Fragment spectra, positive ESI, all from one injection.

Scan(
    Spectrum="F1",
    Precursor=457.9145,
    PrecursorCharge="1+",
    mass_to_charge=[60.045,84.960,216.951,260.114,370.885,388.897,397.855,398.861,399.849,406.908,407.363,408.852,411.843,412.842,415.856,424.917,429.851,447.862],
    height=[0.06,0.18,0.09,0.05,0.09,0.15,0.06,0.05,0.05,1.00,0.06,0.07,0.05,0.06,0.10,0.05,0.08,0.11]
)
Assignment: Likely inorganic or metal-containing ion. Eluted at 1.3 min.

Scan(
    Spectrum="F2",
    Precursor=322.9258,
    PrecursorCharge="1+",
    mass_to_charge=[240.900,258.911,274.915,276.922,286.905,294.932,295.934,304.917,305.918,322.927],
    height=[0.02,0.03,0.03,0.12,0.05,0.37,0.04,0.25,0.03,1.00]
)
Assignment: Neutral losses: H2O to 304.917, CO to 294.932, 2 H2O to 286.905, CH2O2 to 276.922. Eluted at 1.3 min.

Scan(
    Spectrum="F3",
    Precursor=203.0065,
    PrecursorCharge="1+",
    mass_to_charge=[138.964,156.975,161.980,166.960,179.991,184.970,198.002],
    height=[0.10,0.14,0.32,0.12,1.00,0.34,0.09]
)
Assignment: Likely inorganic or metal-containing ion. Eluted at 1.3 min.

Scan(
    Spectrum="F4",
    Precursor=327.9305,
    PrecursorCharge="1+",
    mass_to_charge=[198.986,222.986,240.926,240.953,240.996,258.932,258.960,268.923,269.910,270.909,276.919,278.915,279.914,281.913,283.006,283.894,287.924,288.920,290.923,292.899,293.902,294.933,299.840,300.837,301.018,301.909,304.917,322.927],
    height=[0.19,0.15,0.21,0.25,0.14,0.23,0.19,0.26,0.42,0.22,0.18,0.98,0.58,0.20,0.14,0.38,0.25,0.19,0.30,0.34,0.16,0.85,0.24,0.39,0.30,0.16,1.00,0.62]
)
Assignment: Likely inorganic or metal-containing ion. Eluted at 1.3 min.

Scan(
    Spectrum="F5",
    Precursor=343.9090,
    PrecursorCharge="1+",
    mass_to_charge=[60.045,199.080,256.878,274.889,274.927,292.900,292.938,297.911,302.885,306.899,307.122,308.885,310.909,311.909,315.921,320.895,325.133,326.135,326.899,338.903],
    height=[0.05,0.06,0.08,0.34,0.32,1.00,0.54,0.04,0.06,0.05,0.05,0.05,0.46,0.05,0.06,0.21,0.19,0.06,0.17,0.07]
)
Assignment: Likely inorganic or metal-containing ion. Eluted at 1.3 min.

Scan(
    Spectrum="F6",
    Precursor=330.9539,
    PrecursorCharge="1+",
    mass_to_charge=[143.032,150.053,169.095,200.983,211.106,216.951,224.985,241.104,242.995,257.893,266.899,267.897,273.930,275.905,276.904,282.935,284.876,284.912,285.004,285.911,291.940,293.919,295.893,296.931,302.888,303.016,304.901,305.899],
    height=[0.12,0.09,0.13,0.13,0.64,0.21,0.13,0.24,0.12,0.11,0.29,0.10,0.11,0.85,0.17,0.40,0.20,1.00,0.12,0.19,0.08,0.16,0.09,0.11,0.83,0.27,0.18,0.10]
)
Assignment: Likely inorganic or metal-containing ion. Eluted at 1.3 min.

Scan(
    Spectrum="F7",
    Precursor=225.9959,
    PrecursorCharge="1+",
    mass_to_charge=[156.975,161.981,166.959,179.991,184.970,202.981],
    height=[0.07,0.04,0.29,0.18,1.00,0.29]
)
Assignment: Formula candidates: C6H5NNaO7+, score 0.27. Neutral losses: CH2O2 to 179.991. Eluted at 1.3 min.

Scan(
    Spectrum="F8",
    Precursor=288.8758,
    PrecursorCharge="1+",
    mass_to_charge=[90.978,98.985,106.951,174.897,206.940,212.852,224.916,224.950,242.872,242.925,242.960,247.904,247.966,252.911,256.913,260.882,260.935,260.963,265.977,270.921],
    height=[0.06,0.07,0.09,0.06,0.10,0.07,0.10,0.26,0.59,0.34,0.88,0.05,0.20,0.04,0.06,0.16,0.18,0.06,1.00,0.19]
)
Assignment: Likely inorganic or metal-containing ion. Eluted at 1.3 min.

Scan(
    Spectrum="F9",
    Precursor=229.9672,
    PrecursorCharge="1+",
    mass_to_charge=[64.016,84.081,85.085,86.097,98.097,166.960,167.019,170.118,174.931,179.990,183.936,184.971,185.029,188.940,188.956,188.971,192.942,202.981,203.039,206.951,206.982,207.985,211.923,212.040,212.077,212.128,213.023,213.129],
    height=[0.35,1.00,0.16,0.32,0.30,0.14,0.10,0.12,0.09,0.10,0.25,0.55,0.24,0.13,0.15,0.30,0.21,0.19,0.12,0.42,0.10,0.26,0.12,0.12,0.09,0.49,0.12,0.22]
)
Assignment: Unassigned. Eluted at 1.3 min.

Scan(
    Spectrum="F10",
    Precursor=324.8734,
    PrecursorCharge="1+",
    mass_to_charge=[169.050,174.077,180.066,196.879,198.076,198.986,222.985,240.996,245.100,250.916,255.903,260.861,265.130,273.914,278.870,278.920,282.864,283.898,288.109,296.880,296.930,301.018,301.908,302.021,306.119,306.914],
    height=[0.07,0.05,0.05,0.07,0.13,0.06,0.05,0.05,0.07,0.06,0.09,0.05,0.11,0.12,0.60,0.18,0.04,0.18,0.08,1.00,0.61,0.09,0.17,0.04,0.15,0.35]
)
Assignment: Neutral losses: CO to 296.880, CH2O2 to 278.870. Eluted at 1.4 min.

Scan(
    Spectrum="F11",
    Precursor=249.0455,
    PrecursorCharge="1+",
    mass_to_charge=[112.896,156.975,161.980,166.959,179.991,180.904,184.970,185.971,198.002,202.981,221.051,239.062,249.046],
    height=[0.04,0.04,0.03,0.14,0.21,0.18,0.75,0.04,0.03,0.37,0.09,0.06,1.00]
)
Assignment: Likely inorganic or metal-containing ion. Eluted at 1.4 min.

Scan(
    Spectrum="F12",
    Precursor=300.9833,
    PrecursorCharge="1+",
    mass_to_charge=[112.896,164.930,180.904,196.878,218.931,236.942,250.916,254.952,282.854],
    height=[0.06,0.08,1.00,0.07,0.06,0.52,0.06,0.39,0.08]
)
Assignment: Likely inorganic or metal-containing ion. Eluted at 1.4 min.

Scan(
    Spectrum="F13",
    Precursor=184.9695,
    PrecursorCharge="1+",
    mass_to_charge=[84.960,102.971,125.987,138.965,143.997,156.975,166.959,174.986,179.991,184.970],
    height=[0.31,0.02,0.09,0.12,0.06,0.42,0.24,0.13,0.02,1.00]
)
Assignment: Likely inorganic or metal-containing ion. Eluted at 1.4 min.

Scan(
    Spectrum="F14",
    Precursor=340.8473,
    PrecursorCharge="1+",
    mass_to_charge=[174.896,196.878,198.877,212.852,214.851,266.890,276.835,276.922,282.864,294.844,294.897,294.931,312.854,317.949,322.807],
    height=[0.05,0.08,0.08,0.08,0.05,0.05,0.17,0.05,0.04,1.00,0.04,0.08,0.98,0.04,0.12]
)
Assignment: Likely inorganic or metal-containing ion. Eluted at 1.4 min.

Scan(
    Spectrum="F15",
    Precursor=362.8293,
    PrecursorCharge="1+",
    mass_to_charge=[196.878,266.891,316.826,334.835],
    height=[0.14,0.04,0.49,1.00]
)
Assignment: Likely inorganic or metal-containing ion. Eluted at 1.4 min.

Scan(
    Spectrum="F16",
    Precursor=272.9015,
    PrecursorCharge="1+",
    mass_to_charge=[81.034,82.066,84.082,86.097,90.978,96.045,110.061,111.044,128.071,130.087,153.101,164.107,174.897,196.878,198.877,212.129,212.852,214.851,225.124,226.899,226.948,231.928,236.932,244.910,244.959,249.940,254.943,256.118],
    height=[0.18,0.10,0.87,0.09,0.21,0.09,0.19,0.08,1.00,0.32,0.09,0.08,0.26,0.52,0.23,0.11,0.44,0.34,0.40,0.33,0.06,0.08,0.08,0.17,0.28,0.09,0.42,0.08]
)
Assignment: Not annotated. Eluted at 1.4 min.

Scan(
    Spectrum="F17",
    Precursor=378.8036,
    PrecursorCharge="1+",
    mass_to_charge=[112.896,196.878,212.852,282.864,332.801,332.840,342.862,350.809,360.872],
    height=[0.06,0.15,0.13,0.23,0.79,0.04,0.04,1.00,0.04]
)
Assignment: Likely inorganic or metal-containing ion. Eluted at 1.4 min.

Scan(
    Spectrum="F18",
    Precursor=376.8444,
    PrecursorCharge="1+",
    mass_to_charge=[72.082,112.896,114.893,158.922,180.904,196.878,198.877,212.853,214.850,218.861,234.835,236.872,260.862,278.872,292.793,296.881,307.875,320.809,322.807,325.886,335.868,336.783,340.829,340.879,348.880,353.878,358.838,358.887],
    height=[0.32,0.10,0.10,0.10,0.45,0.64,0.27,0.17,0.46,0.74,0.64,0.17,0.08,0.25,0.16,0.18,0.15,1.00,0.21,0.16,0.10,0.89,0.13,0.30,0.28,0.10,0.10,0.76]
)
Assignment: Likely inorganic or metal-containing ion. Eluted at 1.4 min.

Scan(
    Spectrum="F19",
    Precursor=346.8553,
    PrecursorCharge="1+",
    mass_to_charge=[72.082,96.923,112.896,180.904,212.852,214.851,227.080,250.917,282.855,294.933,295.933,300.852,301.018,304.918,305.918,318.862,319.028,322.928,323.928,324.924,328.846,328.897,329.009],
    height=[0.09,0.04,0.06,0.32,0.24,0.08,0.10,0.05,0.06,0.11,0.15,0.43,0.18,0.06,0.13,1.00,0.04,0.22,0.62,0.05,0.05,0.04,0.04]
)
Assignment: Likely inorganic or metal-containing ion. Eluted at 1.4 min.

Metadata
Source given for the study: cereal vinegar sediment (food)
MS platform: Q Exactive HF-X
Preparation in this study: 100 mg sediment extracted with 80% methanol containing 2-chlorophenylalanine, bead grinding, ultrasonication, centrifugation, 0.22 um filtration. Vanquish UHPLC, HSS T3 column, Q Exactive HF-X, positive mode, DDA HCD.
Extract: 80% methanol
Method: positive mode, HSS T3, Q Exactive HF-X
Material: cereal vinegar sediment
Dataset: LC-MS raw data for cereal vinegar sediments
